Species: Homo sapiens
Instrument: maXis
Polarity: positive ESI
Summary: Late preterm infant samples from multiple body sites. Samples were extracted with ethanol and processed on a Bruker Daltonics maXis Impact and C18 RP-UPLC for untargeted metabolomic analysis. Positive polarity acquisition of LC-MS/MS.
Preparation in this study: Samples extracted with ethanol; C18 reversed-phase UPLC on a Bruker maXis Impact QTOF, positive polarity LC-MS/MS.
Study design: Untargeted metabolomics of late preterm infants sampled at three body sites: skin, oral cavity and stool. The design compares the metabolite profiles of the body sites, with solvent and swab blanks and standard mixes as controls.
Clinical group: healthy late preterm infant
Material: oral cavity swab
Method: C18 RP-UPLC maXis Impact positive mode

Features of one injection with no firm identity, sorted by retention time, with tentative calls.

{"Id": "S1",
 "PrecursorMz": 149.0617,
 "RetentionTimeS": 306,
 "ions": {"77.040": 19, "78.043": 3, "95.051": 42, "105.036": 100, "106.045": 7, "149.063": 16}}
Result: The ion is C9H9O2+. This scan alone may not settle the call. Much of the strong signal is not assigned to this ion.

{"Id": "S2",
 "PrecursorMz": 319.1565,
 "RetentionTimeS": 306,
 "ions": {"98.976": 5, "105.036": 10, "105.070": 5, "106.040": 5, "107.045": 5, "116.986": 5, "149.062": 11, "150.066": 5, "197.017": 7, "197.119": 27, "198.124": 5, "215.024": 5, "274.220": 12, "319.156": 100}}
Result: Fragments with one fitting formula: 105.070 C8H9+.

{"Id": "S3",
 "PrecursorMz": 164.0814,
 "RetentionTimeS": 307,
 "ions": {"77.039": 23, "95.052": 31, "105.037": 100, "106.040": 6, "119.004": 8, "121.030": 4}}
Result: Tentative composition C8H10N3O+. Much of the strong signal is not assigned to this ion.

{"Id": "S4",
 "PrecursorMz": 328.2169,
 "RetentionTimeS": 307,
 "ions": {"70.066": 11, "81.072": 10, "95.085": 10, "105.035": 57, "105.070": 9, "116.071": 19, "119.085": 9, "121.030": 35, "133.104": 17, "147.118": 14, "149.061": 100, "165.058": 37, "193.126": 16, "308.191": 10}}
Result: Fragments with one fitting formula: 116.071 C5H10NO2+, 70.066 C4H8N+.

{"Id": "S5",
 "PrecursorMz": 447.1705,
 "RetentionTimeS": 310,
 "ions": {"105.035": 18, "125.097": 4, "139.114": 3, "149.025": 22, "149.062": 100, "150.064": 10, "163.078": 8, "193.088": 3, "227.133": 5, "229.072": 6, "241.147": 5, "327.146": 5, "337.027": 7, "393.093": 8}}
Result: Tentative composition C23H27O9+. This ion alone may not settle the call. Much of the strong signal is not assigned to this ion.

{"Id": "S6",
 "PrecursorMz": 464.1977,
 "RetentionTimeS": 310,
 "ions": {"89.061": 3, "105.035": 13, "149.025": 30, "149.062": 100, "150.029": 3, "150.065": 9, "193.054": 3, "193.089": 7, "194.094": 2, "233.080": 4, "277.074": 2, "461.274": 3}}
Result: The ion is C23H30NO9+. This scan alone may not settle the call. Much of the strong signal is not assigned to this ion.

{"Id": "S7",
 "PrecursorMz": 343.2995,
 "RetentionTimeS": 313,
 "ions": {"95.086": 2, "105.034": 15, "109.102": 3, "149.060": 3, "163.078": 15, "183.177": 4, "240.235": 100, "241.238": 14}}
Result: Tentative composition C19H39N2O3+. This scan alone may not settle the call. Much of the strong signal is not assigned to this ion.

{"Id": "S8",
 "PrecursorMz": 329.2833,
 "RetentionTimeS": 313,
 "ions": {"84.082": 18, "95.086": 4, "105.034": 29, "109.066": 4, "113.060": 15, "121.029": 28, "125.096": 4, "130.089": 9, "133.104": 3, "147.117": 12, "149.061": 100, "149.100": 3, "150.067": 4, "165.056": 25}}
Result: Tentative composition C18H37N2O3+. Likely class: Carboxylic acids and derivatives.
Peak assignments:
  149.061: C9H9O2+
  147.117: C11H15+
  125.096: C8H13O+
  121.029: C7H5O2+
  113.060: C6H9O2+
  105.034: C7H5O+
  84.082: C5H10N+
Ranked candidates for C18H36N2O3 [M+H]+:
  0.09 Lauroyl Lysine, CCCCCCCCCCCC(=O)NCCCCC(N)C(=O)O
  0.07 Lys-C12:0, CCCCCCCCCCCC(=O)NC(CCCCN)C(=O)O
  0.84 none of these

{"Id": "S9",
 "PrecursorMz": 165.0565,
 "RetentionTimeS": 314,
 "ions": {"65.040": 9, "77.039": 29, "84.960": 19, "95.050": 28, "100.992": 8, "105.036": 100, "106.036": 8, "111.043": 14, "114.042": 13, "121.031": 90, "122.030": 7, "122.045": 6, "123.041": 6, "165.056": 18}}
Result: The ion is C9H9O3+. This scan alone may not settle the call. Much of the strong signal is not assigned to this ion.

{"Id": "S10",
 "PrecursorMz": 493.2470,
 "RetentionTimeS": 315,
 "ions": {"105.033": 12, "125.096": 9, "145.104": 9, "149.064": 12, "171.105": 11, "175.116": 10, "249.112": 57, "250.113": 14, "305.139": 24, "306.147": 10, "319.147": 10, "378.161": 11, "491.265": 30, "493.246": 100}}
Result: Tentative composition C24H38NaO9+. This scan alone may not settle the call.

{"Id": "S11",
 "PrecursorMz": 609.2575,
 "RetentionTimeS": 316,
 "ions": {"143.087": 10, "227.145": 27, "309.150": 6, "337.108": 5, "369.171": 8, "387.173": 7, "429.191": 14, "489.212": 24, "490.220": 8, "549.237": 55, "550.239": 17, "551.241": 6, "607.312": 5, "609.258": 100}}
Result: Likely formula C28H42O13 ([M+Na]+, ion C28H42NaO13+). This scan alone may not settle the call.
Peak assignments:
  609.258: C28H42NaO13+ (precursor)
  549.237: C28H37O11+ (loss of H5NaO2)
  429.191: C22H30NaO7+
  369.171: C20H26NaO5+
  337.108: C11H22NaO10+
  309.150: C20H21O3+
  227.145: C16H19O+
  143.087: C11H11+

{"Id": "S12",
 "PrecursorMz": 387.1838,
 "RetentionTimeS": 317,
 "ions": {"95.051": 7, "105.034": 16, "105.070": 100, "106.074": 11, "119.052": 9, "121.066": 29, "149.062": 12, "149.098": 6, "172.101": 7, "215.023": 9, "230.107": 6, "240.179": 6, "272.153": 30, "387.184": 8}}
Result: Likely formula C22H26O6 ([M+H]+, ion C22H27O6+). This scan alone may not settle the call.
Peak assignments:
  387.184: C22H27O6+ (precursor)
  121.066: C8H9O+
  105.070: C8H9+
  105.034: C7H5O+
Ranked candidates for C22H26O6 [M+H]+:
  0.46 Cc1ccc(C2OC3COC(c4ccc(C)cc4)OC3C(C(O)CO)O2)cc1
  0.05 Cc1ccc(C2OCC(C3OC(c4ccc(C)cc4)OC3C(O)CO)O2)cc1
  0.03 Cc1ccc(C2OCC(C(O)C(O)C3COC(c4ccc(C)cc4)O3)O2)cc1
  0.46 none of these

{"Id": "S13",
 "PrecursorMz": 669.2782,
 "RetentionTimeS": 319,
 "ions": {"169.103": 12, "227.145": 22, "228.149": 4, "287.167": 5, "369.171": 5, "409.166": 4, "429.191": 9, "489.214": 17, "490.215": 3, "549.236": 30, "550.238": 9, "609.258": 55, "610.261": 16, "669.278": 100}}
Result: Tentative composition C30H46NaO15+.
Peak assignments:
  669.278: C30H46NaO15+ (precursor)
  549.236: C28H37O11+
  429.191: C22H30NaO7+
  369.171: C20H26NaO5+
  287.167: C18H23O3+
  169.103: C13H13+

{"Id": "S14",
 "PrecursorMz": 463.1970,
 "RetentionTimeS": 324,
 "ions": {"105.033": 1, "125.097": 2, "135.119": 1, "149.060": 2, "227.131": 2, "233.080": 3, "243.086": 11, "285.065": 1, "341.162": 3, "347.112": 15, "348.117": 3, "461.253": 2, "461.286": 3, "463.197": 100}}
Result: Tentative composition C22H32NaO9+. This scan alone may not settle the call.
Peak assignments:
  463.197: C22H32NaO9+ (precursor)
  347.112: C16H20NaO7+
  341.162: C17H25O7+
  149.060: C9H9O2+
  125.097: C8H13O+
  105.033: C7H5O+

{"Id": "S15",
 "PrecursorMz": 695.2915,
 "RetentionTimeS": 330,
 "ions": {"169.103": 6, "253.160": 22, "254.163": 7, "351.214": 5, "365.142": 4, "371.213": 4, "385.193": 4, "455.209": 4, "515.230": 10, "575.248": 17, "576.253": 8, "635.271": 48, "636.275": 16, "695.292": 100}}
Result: Tentative composition C32H48NaO15+.
Peak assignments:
  695.292: C32H48NaO15+ (precursor)
  253.160: C18H21O+
  169.103: C13H13+

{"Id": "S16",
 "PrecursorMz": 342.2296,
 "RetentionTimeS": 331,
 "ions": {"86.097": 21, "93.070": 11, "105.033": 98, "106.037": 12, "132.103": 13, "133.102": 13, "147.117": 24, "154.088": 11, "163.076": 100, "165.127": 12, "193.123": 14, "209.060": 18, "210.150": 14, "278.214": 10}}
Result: Tentative composition C18H32NO5+.
Peak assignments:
  278.214: C17H28NO2+ (loss of CH2O2 + H2O)
  210.150: C12H20NO2+
  193.123: C12H17O2+
  165.127: C11H17O+
  163.076: C10H11O2+
  154.088: C8H12NO2+
  147.117: C11H15+
  133.102: C10H13+
  132.103: C6H14NO2+
  105.033: C7H5O+
  93.070: C7H9+
  86.097: C5H12N+

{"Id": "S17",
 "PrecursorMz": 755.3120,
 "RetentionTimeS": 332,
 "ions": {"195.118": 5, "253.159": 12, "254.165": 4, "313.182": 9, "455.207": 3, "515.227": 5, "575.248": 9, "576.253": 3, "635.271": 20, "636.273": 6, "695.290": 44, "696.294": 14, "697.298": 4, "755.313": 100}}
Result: Tentative composition C34H52NaO17+.
Peak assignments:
  755.313: C34H52NaO17+ (precursor)
  575.248: C28H40NaO11+
  313.182: C20H25O3+
  253.159: C18H21O+
  195.118: C15H15+

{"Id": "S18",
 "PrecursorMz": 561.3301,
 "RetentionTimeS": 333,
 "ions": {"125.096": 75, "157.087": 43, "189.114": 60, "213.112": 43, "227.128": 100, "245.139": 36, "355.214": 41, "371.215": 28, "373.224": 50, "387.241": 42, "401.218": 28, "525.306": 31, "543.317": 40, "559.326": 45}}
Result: Tentative composition C28H49O11+.
Peak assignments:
  543.317: C28H47O10+ (loss of H2O)
  525.306: C28H45O9+ (loss of 2 H2O)
  401.218: C20H33O8+
  387.241: C20H35O7+
  373.224: C19H33O7+
  355.214: C19H31O6+
  245.139: C12H21O5+
  227.128: C12H19O4+
  213.112: C11H17O4+
  157.087: C8H13O3+
  125.096: C8H13O+

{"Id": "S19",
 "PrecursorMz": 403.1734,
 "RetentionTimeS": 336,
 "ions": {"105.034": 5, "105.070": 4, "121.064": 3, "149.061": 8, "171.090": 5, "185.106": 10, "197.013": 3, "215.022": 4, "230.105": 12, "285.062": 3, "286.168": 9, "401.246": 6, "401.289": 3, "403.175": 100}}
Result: Tentative composition C22H27O7+. This scan alone may not settle the call.

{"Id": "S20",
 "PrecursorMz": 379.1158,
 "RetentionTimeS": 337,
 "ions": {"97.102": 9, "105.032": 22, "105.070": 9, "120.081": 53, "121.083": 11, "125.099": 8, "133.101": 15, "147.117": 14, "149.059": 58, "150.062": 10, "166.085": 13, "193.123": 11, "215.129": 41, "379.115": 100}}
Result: Fragments with one fitting formula: 147.117 C11H15+, 120.081 C8H10N+, 105.070 C8H9+, 97.102 C7H13+. Tentative formulas, best first: C17H19N2O8+ (score 0.30, explains 78%).

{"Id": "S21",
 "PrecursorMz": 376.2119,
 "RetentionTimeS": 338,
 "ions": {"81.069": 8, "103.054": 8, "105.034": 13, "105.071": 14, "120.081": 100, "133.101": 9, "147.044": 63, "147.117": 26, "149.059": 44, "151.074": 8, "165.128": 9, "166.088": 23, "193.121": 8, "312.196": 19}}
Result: Likely formula C21H29NO5 ([M+H]+, ion C21H30NO5+). Likely class: Carboxylic acids and derivatives.
Peak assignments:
  312.196: C20H26NO2+ (loss of CH2O2 + H2O)
  193.121: C12H17O2+
  166.088: C9H12NO2+
  165.128: C11H17O+
  151.074: C9H11O2+
  149.059: C9H9O2+
  147.117: C11H15+
  147.044: C9H7O2+
  133.101: C10H13+
  120.081: C8H10N+
  105.071: C8H9+
  105.034: C7H5O+
  103.054: C8H7+
  81.069: C6H9+

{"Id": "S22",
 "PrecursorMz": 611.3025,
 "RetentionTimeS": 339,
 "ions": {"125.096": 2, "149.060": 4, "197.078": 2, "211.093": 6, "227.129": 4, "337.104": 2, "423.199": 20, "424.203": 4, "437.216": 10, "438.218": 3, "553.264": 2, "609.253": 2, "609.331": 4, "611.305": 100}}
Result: Tentative composition C29H48NaO12+.
Peak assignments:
  611.305: C29H48NaO12+ (precursor)
  227.129: C12H19O4+
  211.093: C9H16NaO4+
  197.078: C8H14NaO4+
  149.060: C9H9O2+
  125.096: C8H13O+

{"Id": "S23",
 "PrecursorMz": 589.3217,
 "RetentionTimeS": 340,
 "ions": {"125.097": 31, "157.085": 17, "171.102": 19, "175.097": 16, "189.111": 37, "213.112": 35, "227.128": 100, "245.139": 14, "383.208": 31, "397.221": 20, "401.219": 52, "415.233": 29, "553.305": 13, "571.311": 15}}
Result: Tentative composition C29H49O12+.
Peak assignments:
  571.311: C29H47O11+ (loss of H2O)
  553.305: C29H45O10+ (loss of 2 H2O)
  415.233: C21H35O8+
  401.219: C20H33O8+
  397.221: C21H33O7+
  383.208: C20H31O7+
  245.139: C12H21O5+
  227.128: C12H19O4+
  213.112: C11H17O4+
  189.111: C9H17O4+
  175.097: C8H15O4+
  171.102: C9H15O3+
  157.085: C8H13O3+
  125.097: C8H13O+

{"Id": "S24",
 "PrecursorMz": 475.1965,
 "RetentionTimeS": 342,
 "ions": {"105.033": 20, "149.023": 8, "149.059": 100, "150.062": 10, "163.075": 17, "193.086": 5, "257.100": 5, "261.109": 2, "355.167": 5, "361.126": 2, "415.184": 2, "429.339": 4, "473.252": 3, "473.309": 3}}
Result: Likely formula C25H30O9 ([M+H]+, ion C25H31O9+). Likely class: Benzene and substituted derivatives. This ion alone may not settle the call.
Peak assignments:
  257.100: C12H17O6+
  193.086: C11H13O3+
  163.075: C10H11O2+
  149.059: C9H9O2+
  149.023: C8H5O3+
  105.033: C7H5O+

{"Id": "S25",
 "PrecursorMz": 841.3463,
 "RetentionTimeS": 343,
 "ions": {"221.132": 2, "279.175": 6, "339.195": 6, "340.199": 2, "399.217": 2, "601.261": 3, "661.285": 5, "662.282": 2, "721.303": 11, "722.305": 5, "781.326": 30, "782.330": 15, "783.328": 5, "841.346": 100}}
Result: Losses from the precursor: C2H4O2 to 781.326, C6H12O6 to 661.285.

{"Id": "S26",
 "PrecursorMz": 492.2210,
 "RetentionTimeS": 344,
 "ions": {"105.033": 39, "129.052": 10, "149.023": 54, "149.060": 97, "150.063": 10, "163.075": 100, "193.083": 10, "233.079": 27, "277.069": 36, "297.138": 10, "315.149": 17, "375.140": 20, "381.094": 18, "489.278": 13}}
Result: Tentative composition C25H34NO9+. This ion alone may not settle the call.
Peak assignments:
  375.140: C20H23O7+
  277.069: C14H13O6+
  233.079: C13H13O4+
  163.075: C10H11O2+
  149.060: C9H9O2+
  149.023: C8H5O3+
  105.033: C7H5O+

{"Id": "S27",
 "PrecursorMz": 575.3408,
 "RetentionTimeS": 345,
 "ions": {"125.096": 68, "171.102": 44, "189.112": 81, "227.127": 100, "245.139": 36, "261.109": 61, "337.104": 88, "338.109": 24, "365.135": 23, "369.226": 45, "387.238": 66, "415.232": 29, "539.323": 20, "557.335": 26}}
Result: Tentative composition C29H51O11+.
Peak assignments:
  557.335: C29H49O10+ (loss of H2O)
  539.323: C29H47O9+ (loss of 2 H2O)
  415.232: C21H35O8+
  387.238: C20H35O7+
  369.226: C20H33O6+
  245.139: C12H21O5+
  227.127: C12H19O4+
  189.112: C9H17O4+
  171.102: C9H15O3+
  125.096: C8H13O+

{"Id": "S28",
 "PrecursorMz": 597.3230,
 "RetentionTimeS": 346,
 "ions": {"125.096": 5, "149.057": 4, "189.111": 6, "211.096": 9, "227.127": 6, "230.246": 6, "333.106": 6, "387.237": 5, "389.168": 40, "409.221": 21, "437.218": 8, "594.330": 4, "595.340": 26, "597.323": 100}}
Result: The ion is C29H50NaO11+. This scan alone may not settle the call.

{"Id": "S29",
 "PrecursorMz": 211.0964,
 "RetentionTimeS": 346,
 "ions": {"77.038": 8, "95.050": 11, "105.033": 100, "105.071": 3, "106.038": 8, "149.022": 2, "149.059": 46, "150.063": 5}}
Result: Likely 2-(2-Hydroxyethoxy)ethyl benzoate, O=C(OCCOCCO)c1ccccc1 (C11H14O4, [M+H]+). Likely class: Benzene and substituted derivatives.
Peak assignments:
  149.059: C9H9O2+ (*CCOC(=O)c1ccccc1)
  105.033: C7H5O+ benzoyl
  95.050: C6H7O+
  77.038: C6H5+ phenyl
Ranked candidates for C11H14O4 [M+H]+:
  0.75 2-(2-Hydroxyethoxy)ethyl benzoate, O=C(OCCOCCO)c1ccccc1
  0.25 none of these
